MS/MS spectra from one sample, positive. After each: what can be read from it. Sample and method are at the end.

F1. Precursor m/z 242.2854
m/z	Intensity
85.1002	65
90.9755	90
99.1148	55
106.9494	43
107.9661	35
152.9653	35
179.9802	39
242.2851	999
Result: Ion formula C16H36N+; adduct and structure open. This scan alone may not settle the call. It comes off at 592 s.

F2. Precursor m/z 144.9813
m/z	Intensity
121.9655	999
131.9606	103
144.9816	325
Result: Likely inorganic or metal-containing ion. It comes off at 593 s.

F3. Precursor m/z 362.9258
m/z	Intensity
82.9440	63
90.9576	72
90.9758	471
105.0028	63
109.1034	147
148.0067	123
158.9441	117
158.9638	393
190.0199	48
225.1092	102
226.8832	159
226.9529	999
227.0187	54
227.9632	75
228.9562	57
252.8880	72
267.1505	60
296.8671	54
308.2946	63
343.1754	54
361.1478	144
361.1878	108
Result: Likely inorganic or metal-containing ion. This scan alone may not settle the call. It comes off at 574 s.

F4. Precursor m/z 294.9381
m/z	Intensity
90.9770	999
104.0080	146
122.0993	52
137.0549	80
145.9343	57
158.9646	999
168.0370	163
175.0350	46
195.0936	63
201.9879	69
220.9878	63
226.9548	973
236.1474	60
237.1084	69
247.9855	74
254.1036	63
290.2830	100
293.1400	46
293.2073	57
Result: Likely inorganic or metal-containing ion. It comes off at 587 s.

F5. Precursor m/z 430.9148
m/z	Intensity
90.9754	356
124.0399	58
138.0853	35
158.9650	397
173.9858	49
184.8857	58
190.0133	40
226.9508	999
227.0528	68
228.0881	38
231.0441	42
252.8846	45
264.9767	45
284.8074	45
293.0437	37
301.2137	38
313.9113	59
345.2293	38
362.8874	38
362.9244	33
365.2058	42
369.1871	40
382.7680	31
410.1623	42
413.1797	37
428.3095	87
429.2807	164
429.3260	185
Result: Likely inorganic or metal-containing ion. It comes off at 580 s.

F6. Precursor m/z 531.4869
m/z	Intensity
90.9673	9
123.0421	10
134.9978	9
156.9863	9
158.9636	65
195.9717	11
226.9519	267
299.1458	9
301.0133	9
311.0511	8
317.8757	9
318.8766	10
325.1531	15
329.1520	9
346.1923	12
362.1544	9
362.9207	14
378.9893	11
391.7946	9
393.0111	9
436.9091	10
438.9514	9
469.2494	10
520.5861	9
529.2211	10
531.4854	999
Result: Ion formula C32H64N2NaO2+; adduct and structure open. This ion alone may not settle the call. It comes off at 576 s.

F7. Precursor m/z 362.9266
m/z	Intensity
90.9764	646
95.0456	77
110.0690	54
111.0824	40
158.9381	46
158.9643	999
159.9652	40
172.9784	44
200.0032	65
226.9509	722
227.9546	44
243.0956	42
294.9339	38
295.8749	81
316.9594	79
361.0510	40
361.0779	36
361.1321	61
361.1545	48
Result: Likely inorganic or metal-containing ion. It comes off at 594 s.

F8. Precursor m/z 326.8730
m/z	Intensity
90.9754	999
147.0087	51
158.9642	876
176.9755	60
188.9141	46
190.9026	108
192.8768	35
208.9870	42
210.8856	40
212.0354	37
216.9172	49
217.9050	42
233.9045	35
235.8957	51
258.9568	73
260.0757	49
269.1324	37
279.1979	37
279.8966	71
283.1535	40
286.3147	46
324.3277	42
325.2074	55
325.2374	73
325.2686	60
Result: Likely inorganic or metal-containing ion. It comes off at 578 s.

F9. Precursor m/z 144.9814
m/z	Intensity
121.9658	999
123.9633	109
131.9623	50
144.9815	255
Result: Likely inorganic or metal-containing ion. It comes off at 591 s.

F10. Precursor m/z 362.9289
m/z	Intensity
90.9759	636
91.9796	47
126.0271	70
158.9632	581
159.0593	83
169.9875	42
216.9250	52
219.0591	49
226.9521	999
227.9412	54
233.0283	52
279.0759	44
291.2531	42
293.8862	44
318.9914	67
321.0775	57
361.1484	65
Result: Likely inorganic or metal-containing ion. It comes off at 579 s.

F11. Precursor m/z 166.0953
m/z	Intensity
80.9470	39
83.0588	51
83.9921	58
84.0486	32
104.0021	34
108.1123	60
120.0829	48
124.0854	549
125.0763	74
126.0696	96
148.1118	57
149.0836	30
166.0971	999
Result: Neutral losses: C2H2O to 124.0854. It comes off at 589 s.

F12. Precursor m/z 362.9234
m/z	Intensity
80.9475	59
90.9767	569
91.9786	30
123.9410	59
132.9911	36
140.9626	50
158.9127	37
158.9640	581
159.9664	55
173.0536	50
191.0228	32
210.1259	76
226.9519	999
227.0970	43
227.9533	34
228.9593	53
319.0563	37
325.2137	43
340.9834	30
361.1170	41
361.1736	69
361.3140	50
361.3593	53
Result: Likely inorganic or metal-containing ion. It comes off at 591 s.

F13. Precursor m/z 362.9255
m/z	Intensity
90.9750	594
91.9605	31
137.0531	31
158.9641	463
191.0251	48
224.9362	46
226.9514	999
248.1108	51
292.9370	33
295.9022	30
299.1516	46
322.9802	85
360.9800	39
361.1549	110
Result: Likely inorganic or metal-containing ion. It comes off at 584 s.

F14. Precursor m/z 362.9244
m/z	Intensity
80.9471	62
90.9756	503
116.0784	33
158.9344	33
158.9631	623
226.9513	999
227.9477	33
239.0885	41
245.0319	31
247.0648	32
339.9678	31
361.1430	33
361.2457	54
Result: Likely inorganic or metal-containing ion. It comes off at 592 s.

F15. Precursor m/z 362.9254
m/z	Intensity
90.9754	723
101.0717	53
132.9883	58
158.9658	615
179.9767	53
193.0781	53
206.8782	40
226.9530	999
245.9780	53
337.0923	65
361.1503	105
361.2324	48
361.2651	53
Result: Likely inorganic or metal-containing ion. It comes off at 587 s.

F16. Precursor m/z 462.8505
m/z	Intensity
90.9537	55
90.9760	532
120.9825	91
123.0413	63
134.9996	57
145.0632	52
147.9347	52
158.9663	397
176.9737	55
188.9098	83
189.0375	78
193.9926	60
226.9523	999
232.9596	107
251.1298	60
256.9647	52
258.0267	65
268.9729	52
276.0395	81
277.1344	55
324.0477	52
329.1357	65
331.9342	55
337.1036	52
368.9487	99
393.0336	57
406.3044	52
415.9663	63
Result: Likely inorganic or metal-containing ion. This scan alone may not settle the call. It comes off at 590 s.

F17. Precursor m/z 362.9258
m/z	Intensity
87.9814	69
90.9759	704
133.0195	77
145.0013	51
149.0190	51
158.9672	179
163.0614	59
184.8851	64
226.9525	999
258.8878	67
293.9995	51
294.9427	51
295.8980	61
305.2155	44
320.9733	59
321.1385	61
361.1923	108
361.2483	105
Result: Likely inorganic or metal-containing ion. It comes off at 576 s.

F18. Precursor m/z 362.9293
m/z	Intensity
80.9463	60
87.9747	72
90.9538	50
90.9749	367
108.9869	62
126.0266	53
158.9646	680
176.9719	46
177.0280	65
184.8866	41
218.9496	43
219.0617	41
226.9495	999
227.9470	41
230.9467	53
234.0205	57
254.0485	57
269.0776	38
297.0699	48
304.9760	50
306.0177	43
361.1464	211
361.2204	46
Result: Likely inorganic or metal-containing ion. It comes off at 582 s.

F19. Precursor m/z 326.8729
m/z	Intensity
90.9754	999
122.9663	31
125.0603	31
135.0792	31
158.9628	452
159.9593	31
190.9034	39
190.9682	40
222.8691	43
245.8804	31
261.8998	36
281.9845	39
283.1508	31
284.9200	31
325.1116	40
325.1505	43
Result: Probably not a sample metabolite as such: salt cluster ion, C2H4O4Cl2F3Na3K+. It comes off at 580 s.

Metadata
Sample origin: Homo sapiens
MS platform: impact
Run details: clinical group: healthy; time: day 12; method: C18 reverse phase, ESI positive, Maxis Impact HD; extract: ethanol-water (9:1); material: feces
Study: Malawi Legume Study
Accession: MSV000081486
